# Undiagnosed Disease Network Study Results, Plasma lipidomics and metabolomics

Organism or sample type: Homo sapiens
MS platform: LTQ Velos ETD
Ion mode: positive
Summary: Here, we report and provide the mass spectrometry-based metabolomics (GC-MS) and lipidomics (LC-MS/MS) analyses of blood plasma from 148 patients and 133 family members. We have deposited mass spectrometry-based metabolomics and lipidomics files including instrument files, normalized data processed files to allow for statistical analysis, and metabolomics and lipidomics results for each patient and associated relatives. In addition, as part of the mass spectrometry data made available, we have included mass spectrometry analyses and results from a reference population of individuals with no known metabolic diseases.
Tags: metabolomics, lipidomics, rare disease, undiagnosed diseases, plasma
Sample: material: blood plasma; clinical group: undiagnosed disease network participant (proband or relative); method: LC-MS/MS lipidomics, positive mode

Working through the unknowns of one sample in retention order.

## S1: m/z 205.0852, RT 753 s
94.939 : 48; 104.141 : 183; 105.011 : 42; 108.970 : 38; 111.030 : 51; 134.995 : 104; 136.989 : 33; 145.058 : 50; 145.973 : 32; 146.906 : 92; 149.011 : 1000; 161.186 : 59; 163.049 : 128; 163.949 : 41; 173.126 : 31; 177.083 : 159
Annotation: Best ion formula, uncertain: C12H13O3+. A better scan would help confirm this. Some main peaks are unassigned, so the spectrum may be mixed.

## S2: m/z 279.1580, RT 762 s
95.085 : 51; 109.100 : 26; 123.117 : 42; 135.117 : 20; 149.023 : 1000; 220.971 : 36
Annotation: [M+H]+ of C16H22O4; a weak lead is Dibutyl phthalate, CCCCOC(=O)c1ccccc1C(=O)OCCCC or something close to it. Class: Benzene and substituted derivatives. Estimated probability 0.51.
Ranked candidates for C16H22O4 [M+H]+: Dibutyl phthalate, CCCCOC(=O)c1ccccc1C(=O)OCCCC: 0.51; Diisobutyl phthalate, CC(C)COC(=O)c1ccccc1C(=O)OCC(C)C: 0.07; MEHP, CCCCC(CC)COC(=O)c1ccccc1C(=O)O: 0.05; other: 0.37
Assigned peaks: 149.023: C8H5O3+; 123.117: C9H15+; 95.085: C7H11+

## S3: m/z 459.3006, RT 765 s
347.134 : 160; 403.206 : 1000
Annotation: Best ion formula, uncertain: C28H44O3P+. A better scan would help confirm this. Some main peaks are unassigned, so the spectrum may be mixed.

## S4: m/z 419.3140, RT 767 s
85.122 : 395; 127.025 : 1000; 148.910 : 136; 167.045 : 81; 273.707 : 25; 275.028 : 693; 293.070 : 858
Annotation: Composition C26H43O4+; not identified further. A better scan would help confirm this. Some main peaks are unassigned, so the spectrum may be mixed.

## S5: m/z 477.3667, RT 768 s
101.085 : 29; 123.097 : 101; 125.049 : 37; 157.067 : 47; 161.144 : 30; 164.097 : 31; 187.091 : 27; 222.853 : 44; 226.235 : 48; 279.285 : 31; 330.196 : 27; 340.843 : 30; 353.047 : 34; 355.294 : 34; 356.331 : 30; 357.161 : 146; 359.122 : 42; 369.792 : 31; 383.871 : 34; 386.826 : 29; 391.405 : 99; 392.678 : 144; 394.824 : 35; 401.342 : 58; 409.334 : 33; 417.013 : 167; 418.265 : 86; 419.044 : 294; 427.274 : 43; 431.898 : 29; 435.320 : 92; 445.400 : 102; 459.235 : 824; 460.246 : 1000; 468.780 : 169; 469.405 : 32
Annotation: Best ion formula, uncertain: C28H49N2O4+. A better scan would help confirm this. Some main peaks are unassigned, so the spectrum may be mixed.

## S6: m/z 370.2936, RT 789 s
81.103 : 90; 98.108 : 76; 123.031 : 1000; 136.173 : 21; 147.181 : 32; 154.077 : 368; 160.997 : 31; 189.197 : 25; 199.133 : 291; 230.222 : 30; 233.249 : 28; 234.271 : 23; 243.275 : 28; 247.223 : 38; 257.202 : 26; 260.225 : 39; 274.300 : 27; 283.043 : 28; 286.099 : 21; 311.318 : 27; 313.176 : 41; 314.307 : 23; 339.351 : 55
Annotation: Best ion formula, uncertain: C21H40NO4+. Estimated probability 0.79.
Assigned peaks: 154.077: C12H10+•; 123.031: C6H5NO2+•

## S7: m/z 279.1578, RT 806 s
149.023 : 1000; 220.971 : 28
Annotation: Likely formula C16H22O4 ([M+H]+, ion C16H23O4+). Class: Benzene and substituted derivatives. Estimated probability 0.75.
Ranked candidates for C16H22O4 [M+H]+: Diisobutyl phthalate, CC(C)COC(=O)c1ccccc1C(=O)OCC(C)C: 0.27; Dibutyl phthalate, CCCCOC(=O)c1ccccc1C(=O)OCCCC: 0.07; Octyl hydrogen phthalate, CCCCCCCCOC(=O)c1ccccc1C(=O)O: 0.05; other: 0.61
Assigned peaks: 149.023: C8H5O3+

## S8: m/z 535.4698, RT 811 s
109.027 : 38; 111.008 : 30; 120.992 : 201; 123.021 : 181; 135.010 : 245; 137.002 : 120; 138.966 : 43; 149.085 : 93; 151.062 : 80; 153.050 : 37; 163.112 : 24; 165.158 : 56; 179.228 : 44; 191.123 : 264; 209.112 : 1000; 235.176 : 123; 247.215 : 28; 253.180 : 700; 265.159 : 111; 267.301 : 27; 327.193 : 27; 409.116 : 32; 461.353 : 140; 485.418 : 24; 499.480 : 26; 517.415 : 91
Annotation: Best ion formula, uncertain: C34H63O4+.

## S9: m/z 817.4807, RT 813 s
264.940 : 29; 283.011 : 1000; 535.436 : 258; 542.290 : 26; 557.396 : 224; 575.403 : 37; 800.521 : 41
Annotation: Likely formula C40H75O13P ([M+Na]+, ion C40H75NaO13P+). Class: Glycerophospholipids. A better scan would help confirm this. Estimated probability 0.81.
Assigned peaks: 557.396: C31H58O6P+; 535.436: C33H59O5+

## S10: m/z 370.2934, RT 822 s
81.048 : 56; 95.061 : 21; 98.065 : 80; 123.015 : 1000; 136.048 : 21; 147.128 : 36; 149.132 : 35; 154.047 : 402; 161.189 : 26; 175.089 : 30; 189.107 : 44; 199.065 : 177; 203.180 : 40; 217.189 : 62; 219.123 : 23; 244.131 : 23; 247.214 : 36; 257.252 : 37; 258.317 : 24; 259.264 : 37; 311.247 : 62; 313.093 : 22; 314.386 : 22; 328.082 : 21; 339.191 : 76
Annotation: Best ion formula, uncertain: C21H40NO4+. Some main peaks are unassigned, so the spectrum may be mixed.

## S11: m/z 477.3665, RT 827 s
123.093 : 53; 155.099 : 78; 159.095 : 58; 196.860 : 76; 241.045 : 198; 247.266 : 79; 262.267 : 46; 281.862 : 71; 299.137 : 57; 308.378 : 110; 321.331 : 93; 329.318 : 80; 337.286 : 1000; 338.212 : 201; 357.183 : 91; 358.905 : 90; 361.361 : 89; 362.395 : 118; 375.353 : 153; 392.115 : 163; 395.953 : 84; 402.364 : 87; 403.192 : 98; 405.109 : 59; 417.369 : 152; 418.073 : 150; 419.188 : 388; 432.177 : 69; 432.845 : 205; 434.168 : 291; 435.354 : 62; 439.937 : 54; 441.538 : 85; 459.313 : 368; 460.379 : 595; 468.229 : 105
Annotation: Best ion formula, uncertain: C28H49N2O4+. A better scan would help confirm this. Some main peaks are unassigned, so the spectrum may be mixed.

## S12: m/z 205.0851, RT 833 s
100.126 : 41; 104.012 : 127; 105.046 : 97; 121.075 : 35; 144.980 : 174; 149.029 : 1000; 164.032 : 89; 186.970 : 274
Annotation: Composition C12H13O3+; not identified further. A better scan would help confirm this. Some main peaks are unassigned, so the spectrum may be mixed.

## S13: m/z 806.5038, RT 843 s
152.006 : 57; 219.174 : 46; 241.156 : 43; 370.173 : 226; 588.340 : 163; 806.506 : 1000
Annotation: [M+Na]+ of C48H69N3O6; a weak lead is CC(C)Cc1cc(Cn2c(=O)n(Cc3cc(CC(C)C)c(O)c(C(C)(C)C)c3)c(=O)n(Cc3cc(CC(C)C)c(O)c(C(C)(C)C)c3)c2=O)cc(C(C)(C)C)c1O or something close to it. Class: Benzene and substituted derivatives. Estimated probability 0.51.
Ranked candidates for C48H69N3O6 [M+Na]+: Irganox 3114, CC(C)(C)c1cc(Cn2c(=O)n(Cc3cc(C(C)(C)C)c(O)c(C(C)(C)C)c3)c(=O)n(Cc3cc(C(C)(C)C)c(O)c(C(C)(C)C)c3)c2=O)cc(C(C)(C)C)c1O: 0.30; CC(C)Cc1cc(Cn2c(=O)n(Cc3cc(CC(C)C)c(O)c(C(C)(C)C)c3)c(=O)n(Cc3cc(CC(C)C)c(O)c(C(C)(C)C)c3)c2=O)cc(C(C)(C)C)c1O: 0.03; other: 0.67
Assigned peaks: 806.506: C48H69N3NaO6+ precursor; 370.173: C18H25N3NaO4+; 241.156: C15H22NaO+; 219.174: C15H23O+; 152.006: C3H3N3NaO3+

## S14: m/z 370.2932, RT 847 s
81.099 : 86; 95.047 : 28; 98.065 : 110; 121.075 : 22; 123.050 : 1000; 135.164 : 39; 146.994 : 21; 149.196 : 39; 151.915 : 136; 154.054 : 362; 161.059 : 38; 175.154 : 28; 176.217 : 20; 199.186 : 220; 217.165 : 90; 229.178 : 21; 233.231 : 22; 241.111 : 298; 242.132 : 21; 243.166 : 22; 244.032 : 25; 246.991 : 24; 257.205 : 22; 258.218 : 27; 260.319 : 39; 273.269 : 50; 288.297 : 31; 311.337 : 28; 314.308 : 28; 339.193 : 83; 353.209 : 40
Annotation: Best ion formula, uncertain: C21H40NO4+. Some main peaks are unassigned, so the spectrum may be mixed.

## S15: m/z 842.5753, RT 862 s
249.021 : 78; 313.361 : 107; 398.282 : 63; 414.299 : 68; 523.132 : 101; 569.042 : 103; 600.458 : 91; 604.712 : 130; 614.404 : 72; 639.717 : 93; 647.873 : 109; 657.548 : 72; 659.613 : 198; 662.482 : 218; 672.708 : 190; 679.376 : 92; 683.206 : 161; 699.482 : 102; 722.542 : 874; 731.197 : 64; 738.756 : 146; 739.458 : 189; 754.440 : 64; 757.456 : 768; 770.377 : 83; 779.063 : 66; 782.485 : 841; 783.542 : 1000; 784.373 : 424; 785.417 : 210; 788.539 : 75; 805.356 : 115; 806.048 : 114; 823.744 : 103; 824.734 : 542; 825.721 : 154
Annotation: Best ion formula, uncertain: C50H76N5O6+. Another ion of the same compound would help confirm this.
